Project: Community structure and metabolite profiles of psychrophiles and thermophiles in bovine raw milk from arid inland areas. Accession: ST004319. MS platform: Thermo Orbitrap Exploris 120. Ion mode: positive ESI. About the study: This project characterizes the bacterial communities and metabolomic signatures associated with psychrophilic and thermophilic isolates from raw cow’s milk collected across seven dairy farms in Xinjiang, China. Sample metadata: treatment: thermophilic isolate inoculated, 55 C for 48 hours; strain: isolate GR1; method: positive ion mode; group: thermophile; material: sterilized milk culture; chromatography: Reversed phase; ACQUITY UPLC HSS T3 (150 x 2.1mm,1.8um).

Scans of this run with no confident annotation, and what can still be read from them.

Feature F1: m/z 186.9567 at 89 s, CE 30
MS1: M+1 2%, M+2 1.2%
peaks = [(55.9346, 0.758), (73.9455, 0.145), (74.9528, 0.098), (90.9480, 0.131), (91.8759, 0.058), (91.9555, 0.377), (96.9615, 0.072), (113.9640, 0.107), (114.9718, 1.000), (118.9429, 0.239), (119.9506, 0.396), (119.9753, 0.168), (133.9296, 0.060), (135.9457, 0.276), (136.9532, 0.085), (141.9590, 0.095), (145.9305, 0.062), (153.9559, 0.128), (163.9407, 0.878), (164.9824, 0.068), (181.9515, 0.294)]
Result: Likely inorganic or metal-containing ion.

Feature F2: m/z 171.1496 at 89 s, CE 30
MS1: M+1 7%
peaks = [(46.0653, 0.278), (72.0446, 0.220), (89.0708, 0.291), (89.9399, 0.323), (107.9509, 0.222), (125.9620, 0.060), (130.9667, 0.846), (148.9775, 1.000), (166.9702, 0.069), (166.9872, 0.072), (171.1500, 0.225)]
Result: Tentative composition C9H19N2O+. Some main peaks are unassigned, so the spectrum may be mixed.

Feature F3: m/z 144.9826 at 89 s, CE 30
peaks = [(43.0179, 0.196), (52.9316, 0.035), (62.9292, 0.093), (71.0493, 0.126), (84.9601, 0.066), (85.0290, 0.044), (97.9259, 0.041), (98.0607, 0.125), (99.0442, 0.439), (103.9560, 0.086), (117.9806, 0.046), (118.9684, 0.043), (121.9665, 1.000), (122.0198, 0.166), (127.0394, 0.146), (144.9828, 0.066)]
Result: Likely inorganic or metal-containing ion. This scan alone may not settle the call. The spectrum may be mixed.

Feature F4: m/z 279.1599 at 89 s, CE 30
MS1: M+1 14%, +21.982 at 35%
peaks = [(67.0543, 0.093, "C5H7+"), (81.0704, 0.099, "C6H9+"), (121.0685, 0.086), (149.0238, 1.000, "C8H5O3+"), (164.0272, 0.094), (180.8741, 0.094)]
Result: Tentatively Dibutyl phthalate, CCCCOC(=O)c1ccccc1C(=O)OCCCC or a related isomer (C16H22O4, [M+H]+). Likely class: Benzene and substituted derivatives.
Candidates for C16H22O4 [M+H]+, with the chance of each: Dibutyl phthalate, CCCCOC(=O)c1ccccc1C(=O)OCCCC, p=0.64; Diisobutyl phthalate, CC(C)COC(=O)c1ccccc1C(=O)OCC(C)C, p=0.08; something else, p=0.28

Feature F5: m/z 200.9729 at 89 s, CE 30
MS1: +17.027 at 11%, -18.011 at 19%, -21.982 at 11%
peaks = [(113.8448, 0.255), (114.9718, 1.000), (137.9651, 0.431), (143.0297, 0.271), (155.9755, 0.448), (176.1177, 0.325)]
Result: Likely inorganic or metal-containing ion.

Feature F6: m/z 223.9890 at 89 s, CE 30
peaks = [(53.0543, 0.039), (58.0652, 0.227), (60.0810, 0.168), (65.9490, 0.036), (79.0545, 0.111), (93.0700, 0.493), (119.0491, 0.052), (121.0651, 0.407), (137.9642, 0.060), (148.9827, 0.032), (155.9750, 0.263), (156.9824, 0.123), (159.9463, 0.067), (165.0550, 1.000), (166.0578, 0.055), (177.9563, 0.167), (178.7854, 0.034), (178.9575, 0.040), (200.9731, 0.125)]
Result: Not annotated. The spectrum may be mixed.

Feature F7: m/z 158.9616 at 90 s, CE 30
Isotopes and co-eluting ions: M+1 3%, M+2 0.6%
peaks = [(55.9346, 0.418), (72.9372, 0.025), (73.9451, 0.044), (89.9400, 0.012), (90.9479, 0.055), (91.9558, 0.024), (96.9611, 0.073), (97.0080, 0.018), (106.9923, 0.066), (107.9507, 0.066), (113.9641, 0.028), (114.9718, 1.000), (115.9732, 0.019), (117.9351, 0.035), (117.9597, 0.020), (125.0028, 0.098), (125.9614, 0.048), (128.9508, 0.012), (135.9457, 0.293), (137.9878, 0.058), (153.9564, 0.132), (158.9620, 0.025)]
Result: Likely inorganic or metal-containing ion.

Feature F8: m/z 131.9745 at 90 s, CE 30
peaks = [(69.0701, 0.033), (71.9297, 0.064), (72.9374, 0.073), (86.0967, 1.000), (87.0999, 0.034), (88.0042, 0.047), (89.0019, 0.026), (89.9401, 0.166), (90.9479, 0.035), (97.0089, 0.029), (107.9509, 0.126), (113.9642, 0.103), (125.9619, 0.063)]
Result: Not annotated. The spectrum may be mixed.

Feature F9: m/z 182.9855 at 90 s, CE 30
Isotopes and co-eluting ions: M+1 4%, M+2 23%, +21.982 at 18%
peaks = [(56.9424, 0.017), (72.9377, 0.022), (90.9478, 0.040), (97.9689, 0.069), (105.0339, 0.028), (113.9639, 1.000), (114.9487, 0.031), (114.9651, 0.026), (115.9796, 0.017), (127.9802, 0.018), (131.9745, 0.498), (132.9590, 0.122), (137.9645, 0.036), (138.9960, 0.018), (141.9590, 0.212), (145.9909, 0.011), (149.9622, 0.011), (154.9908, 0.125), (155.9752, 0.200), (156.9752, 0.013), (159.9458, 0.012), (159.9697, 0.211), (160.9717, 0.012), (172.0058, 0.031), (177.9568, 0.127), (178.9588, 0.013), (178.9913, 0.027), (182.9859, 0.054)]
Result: Likely inorganic or metal-containing ion.

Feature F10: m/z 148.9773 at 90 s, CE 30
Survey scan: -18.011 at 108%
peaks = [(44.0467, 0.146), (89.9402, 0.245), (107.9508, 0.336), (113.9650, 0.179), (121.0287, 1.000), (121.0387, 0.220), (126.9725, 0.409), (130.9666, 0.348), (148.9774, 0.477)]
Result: Probably not a sample metabolite as such: iron adduct ion, FeC3H6N2Na+.

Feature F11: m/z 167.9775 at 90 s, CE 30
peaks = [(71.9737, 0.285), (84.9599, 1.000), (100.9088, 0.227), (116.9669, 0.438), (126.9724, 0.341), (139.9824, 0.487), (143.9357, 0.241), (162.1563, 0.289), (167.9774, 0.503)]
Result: Likely inorganic or metal-containing ion.

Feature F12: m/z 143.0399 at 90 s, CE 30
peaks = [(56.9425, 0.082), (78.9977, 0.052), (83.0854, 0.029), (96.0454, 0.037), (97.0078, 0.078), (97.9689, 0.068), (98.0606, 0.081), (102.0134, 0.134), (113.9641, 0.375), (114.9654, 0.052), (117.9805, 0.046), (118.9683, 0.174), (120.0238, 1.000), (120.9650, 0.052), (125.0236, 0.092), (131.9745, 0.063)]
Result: Small ions: 98.0606 C5H8NO+. The spectrum may be mixed.

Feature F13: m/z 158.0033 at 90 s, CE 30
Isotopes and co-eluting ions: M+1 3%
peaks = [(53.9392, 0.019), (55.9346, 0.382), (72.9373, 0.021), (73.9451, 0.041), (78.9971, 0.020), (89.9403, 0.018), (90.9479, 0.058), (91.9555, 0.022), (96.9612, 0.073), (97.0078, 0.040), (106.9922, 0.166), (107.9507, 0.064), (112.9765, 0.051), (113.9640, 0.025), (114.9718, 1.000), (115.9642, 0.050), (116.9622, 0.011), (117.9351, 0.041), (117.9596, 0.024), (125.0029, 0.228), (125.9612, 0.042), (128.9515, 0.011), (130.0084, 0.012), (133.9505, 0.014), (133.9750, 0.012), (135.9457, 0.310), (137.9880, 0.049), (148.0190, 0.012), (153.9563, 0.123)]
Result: Likely inorganic or metal-containing ion.

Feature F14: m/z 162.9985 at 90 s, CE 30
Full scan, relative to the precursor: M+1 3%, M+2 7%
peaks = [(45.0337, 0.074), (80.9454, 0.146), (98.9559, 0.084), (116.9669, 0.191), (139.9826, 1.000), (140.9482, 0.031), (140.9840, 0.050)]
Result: Likely inorganic or metal-containing ion.

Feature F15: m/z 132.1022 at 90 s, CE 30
peaks = [(60.0907, 0.024), (72.9376, 0.083), (86.0966, 1.000, "C5H12N+ (loss of CH2O2)"), (87.1004, 0.041), (88.0045, 0.031), (94.9507, 0.027), (113.9641, 0.097), (132.1022, 0.062, "C6H14NO2+ (precursor)")]
Result: Tentatively Isoleucine, CCC(C)C(N)C(=O)O or a related isomer (C6H13NO2, [M+H]+). Likely class: Carboxylic acids and derivatives. The spectrum may be mixed.
Candidates for C6H13NO2 [M+H]+, with the chance of each: Isoleucine, CCC(C)C(N)C(=O)O, p=0.60; Leucine, CC(C)CC(N)C(=O)O, p=0.06; something else, p=0.34

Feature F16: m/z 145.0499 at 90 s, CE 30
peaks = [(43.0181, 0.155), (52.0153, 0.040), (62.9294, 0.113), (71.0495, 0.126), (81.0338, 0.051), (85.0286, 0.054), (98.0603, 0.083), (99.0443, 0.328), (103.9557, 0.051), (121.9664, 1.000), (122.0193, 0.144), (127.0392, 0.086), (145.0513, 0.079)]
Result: The ion is C6H9O4+. Some main peaks are unassigned, so the spectrum may be mixed. The spectrum may be mixed.
